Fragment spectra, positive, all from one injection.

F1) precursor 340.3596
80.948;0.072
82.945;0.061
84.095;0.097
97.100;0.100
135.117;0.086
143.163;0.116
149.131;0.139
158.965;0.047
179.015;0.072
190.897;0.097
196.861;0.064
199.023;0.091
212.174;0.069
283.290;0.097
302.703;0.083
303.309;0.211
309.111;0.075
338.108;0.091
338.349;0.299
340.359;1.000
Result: Ion formula probably C22H46NO+. This scan alone may not settle the call. Elutes at 380 s.

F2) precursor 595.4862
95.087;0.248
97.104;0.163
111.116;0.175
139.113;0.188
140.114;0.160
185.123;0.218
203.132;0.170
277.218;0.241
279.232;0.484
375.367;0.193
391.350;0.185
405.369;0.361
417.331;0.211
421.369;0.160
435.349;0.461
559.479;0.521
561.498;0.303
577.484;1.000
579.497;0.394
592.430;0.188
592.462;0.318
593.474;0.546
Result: Ion formula probably C36H67O6+. This scan alone may not settle the call. Elutes at 350 s.

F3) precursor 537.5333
80.950;0.051
138.136;0.039
147.118;0.045 (C11H15+)
155.107;0.047 (C9H15O2+)
184.888;0.044
185.022;0.042
271.273;0.047 (C16H35N2O+)
281.156;0.045
281.297;0.281 (C18H37N2+)
282.279;1.000 (C18H36NO+)
282.921;0.040
283.285;0.281
284.820;0.073
299.260;0.049
299.307;0.611 (C18H39N2O+)
300.303;0.105
393.300;0.047
419.380;0.040
469.359;0.056
501.460;0.042
534.425;0.085
537.537;0.883 (C34H69N2O2+ (precursor))
Result: Tentatively N-[2-(hexadecanoylamino)ethyl]hexadecanamide, CCCCCCCCCCCCCCCC(=O)NCCNC(=O)CCCCCCCCCCCCCCC or a related isomer (C34H68N2O2, [M+H]+). Class: Fatty Acyls. (p = 0.63). Elutes at 361 s.
Possible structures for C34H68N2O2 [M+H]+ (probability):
  N-[2-(hexadecanoylamino)ethyl]hexadecanamide, CCCCCCCCCCCCCCCC(=O)NCCNC(=O)CCCCCCCCCCCCCCC: 63%
  something else: 37%

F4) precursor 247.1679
124.087;1.000 (C6H10N3+)
125.089;0.183
147.954;0.047
165.107;0.037
189.116;0.051
247.170;0.153
Result: The ion is C12H19N6+. This scan alone may not settle the call. (p = 0.91). Elutes at 361 s.

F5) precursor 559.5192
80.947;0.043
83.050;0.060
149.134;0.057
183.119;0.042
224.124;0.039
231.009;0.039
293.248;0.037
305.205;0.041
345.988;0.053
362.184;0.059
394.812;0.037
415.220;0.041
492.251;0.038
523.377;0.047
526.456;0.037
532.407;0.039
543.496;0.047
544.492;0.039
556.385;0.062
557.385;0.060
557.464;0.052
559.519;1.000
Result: Ion formula probably C34H68N2NaO2+. Another ion of the same compound would help confirm this. Elutes at 358 s.

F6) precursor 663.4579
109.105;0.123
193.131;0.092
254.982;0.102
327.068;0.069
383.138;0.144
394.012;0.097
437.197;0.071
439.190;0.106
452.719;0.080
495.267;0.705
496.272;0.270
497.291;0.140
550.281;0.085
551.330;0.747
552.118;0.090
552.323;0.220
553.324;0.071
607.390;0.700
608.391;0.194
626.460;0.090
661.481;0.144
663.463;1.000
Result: Mass differences fit C4H8 to 607.390. No confident formula. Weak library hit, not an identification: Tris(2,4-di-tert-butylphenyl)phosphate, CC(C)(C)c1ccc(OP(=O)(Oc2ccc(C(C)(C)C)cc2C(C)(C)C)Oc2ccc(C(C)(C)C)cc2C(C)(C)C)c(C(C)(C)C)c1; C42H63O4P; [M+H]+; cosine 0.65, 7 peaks. Elutes at 373 s.

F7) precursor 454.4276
138.126;0.113 (C9H16N+)
165.053;0.053
166.123;0.727 (C10H16NO+)
167.129;0.066
179.107;0.047 (C11H15O2+)
180.926;0.046
184.135;0.399 (C10H18NO2+)
185.140;0.052
215.017;0.043
242.845;0.042
268.304;0.073
269.304;0.046
270.314;0.168 (C18H40N+)
271.322;0.043
281.902;0.043
386.430;0.061
413.272;0.169
436.416;1.000 (C28H54NO2+ (loss of H2O))
437.424;0.292
438.423;0.049
452.413;0.046
454.426;0.582 (C28H56NO3+ (precursor))
Result: Tentatively 10-(octadecylamino)-10-oxodecanoic acid, CCCCCCCCCCCCCCCCCCNC(=O)CCCCCCCCC(=O)O or a related isomer (C28H55NO3, [M+H]+). Class: Fatty Acyls. (p = 0.62). Elutes at 353 s.
Possible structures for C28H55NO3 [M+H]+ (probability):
  10-(octadecylamino)-10-oxodecanoic acid, CCCCCCCCCCCCCCCCCCNC(=O)CCCCCCCCC(=O)O: 62%
  something else: 38%

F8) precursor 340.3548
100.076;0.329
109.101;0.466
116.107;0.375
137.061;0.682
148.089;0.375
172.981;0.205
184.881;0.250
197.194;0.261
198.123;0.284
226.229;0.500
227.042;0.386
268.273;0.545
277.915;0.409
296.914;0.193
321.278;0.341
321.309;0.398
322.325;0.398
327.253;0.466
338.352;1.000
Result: Ion formula probably C22H46NO+. This scan alone may not settle the call. Elutes at 382 s.

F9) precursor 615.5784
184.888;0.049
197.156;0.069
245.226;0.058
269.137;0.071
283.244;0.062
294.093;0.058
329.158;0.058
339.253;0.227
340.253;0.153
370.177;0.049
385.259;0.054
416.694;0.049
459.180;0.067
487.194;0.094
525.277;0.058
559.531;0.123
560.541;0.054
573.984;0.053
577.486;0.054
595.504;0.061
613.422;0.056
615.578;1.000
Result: Ion formula probably C38H76N2NaO2+. Another ion of the same compound would help confirm this. Elutes at 366 s.

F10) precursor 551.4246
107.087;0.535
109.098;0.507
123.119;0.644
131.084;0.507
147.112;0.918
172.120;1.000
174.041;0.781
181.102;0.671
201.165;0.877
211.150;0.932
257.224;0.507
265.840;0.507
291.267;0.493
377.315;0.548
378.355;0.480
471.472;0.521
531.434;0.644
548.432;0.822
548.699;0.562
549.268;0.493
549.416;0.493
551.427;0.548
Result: The ion is C40H55O+. This scan alone may not settle the call. Elutes at 350 s.

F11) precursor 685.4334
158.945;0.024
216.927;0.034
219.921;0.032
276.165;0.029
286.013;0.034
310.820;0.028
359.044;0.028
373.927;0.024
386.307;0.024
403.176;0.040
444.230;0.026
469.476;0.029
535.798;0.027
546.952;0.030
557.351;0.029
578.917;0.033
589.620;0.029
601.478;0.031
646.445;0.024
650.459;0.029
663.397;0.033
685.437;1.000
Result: The ion is C42H63NaO4P+. Another ion of the same compound would help confirm this. Elutes at 369 s.

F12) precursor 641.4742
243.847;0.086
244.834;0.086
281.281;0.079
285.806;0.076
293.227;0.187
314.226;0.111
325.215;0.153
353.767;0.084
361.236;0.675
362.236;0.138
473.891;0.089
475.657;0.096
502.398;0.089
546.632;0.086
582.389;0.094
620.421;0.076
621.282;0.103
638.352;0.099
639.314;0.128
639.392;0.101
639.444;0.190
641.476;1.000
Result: Ion formula probably C40H65O6+. This scan alone may not settle the call. Elutes at 356 s.

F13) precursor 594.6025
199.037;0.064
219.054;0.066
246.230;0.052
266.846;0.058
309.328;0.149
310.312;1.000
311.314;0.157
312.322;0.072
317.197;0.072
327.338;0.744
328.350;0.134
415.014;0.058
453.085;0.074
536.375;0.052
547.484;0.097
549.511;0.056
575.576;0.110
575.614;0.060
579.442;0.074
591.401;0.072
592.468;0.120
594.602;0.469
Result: Tentatively CCCCCCCCCCCCCCCCCC(=O)NCCNC(=O)CCCCCCCCCCCCCCCCC or a related isomer (C38H76N2O2, [M+H]+). Class: Fatty Acyls. The selected precursor is its M+1 isotope peak. (p = 0.56). Elutes at 380 s.

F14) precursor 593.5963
80.953;0.126
101.060;0.094 (C5H9O2+)
153.028;0.094
226.955;0.129
254.056;0.083
291.205;0.102
295.242;0.091
309.326;0.586 (C20H41N2+)
310.313;1.000 (C20H40NO+)
310.363;0.220
311.314;0.331
312.314;0.094
327.337;0.677 (C20H43N2O+)
328.340;0.220
339.254;0.215
352.226;0.091
365.132;0.086
451.154;0.086
515.493;0.089
549.647;0.083
591.420;0.153
593.589;0.333
Result: Ion formula probably C38H77N2O2+. (p = 0.63). Elutes at 368 s.
Possible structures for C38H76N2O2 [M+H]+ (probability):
  CCCCCCCCCCCCCCCCCC(=O)NCCNC(=O)CCCCCCCCCCCCCCCCC: 43%
  CC(C)CCCCCCCCCCCCCCC(=O)NCCNC(=O)CCCCCCCCCCCCCCC(C)C: 3%
  something else: 54%

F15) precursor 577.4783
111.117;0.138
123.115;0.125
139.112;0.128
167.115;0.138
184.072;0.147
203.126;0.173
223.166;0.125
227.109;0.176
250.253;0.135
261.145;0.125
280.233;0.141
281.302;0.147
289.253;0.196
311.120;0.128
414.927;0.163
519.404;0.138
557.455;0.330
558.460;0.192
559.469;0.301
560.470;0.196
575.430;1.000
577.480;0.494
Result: Ion formula probably C36H65O5+. This scan alone may not settle the call. Elutes at 348 s.

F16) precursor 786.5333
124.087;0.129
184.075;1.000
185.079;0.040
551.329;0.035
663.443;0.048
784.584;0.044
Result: Ion formula probably C42H77NO10P+. This scan alone may not settle the call. (p = 0.70). Elutes at 375 s.

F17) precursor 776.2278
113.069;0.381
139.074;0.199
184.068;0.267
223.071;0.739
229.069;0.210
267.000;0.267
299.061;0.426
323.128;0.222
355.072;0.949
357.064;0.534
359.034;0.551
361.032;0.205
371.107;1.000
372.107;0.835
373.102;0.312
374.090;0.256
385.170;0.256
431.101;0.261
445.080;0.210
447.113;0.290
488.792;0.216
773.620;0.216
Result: Likely siloxane background ion. This scan alone may not settle the call. (p = 0.89). Elutes at 383 s.

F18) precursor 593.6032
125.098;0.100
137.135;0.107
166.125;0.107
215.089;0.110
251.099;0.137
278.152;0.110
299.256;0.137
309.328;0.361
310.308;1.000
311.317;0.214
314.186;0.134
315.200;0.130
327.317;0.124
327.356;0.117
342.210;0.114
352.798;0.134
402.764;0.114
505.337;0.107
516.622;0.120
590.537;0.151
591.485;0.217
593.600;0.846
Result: Ion formula probably C38H77N2O2+. This scan alone may not settle the call. Elutes at 366 s.

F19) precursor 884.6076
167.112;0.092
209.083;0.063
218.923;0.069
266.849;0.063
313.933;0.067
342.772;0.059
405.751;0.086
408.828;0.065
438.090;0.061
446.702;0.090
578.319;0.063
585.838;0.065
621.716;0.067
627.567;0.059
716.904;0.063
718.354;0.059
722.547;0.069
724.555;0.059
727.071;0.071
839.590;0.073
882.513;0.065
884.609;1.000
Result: The ion is C46H87NNaO13+. Another ion of the same compound would help confirm this. Elutes at 365 s.

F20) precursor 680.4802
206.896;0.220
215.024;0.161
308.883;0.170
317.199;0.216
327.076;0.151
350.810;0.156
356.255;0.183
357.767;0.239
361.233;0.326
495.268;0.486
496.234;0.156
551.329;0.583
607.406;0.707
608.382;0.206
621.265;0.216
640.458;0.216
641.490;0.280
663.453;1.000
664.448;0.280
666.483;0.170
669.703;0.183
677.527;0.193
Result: Ion formula probably C42H67NO4P+. This scan alone may not settle the call. Elutes at 372 s.

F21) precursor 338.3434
81.070;0.030 (C6H9+)
83.085;0.071 (C6H11+)
95.086;0.038 (C7H11+)
97.101;0.040 (C7H13+)
109.101;0.037 (C8H13+)
111.117;0.037 (C8H15+)
114.091;0.035 (C6H12NO+)
123.117;0.054 (C9H15+)
125.096;0.024 (C8H13O+)
128.106;0.037 (C7H14NO+)
135.117;0.044 (C10H15+)
142.120;0.025
149.135;0.036
156.140;0.031 (C9H18NO+)
170.157;0.027
212.198;0.030
268.265;0.030 (C17H34NO+ (loss of C5H10))
303.306;0.104 (C22H39+ (loss of H2O + NH3))
304.304;0.036 (C21H38N+ (loss of CH6O))
321.318;0.265 (C22H41O+ (loss of NH3))
322.318;0.033
338.343;1.000 (C22H44NO+ (precursor))
Result: Tentatively the lipid FA 22:1 amide (C22H43NO, [M+H]+). (p = 0.50). Elutes at 356 s.

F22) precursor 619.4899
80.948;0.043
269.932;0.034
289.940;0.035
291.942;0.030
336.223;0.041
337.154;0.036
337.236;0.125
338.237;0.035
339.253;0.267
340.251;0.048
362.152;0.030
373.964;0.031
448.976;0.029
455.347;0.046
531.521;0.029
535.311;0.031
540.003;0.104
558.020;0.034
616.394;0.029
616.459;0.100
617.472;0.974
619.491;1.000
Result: Ion formula probably C36H68NaO6+. Another ion of the same compound would help confirm this. Elutes at 352 s.

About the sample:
Organism: Homo sapiens
Acquired on: maXis
Preparation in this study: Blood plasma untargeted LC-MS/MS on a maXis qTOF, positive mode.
Sample: material: blood plasma; method: LC-MS/MS positive mode maXis; treatment: probe drugs (omeprazole, dextromethorphan, caffeine, midazolam); time: 000 min after dosing; clinical group: before antibiotics
Data set: INN - Drug Metabolism Blood
Accession: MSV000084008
